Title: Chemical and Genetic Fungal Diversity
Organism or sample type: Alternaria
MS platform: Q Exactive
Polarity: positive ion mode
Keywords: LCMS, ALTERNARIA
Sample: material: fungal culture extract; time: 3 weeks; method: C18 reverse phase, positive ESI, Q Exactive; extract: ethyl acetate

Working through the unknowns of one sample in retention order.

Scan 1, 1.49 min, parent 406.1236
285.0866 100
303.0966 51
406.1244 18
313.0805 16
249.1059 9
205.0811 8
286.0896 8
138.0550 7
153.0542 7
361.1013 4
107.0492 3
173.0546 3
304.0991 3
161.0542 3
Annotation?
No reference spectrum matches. No formula scored well. By mass alone: 153.0542 C8H9O3+, 138.0550 C7H8NO2+.

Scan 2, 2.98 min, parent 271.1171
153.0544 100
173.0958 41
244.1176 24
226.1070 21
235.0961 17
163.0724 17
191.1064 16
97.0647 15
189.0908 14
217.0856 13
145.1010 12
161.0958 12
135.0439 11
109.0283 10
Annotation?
Likely formula C13H18O6 ([M+H]+, ion C13H19O6+).
Peak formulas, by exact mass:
  235.0961 = C13H15O4+ loss of 2 H2O
  217.0856 = C13H13O3+ loss of 3 H2O
  191.1064 = C12H15O2+ loss of CH4O4
  189.0908 = C12H13O2+ loss of CH6O4
  173.0958 = C12H13O+ loss of CH6O5
  161.0958 = C11H13O+
  153.0544 = C8H9O3+
  145.1010 = C11H13+
  135.0439 = C8H7O2+
  109.0283 = C6H5O2+
  97.0647 = C6H9O+

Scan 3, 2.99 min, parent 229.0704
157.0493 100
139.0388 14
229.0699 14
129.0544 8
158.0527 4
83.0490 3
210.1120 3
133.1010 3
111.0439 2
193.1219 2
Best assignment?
Likely formula C10H12O6 ([M+H]+, ion C10H13O6+).
Peak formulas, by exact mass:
  229.0699 = C10H13O6+ precursor
  157.0493 = C7H9O4+ loss of C3H4O2
  139.0388 = C7H7O3+ loss of C3H6O3
  129.0544 = C6H9O3+
Structure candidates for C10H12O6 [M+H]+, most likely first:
  0.09 CCOC(=O)OC(=O)C12CC1CCOC2=O
  0.06 2-(2-prop-2-enoyloxypropyl)but-2-enedioic acid, C=CC(=O)OC(C)CC(=CC(=O)O)C(=O)O
  0.05 C=CC(=O)OCCOC(=O)CC(=C)C(=O)O
  0.04 C=CC(=O)OCCC(OC(=O)C=C)C(=O)O (in silico)
  0.76 something else
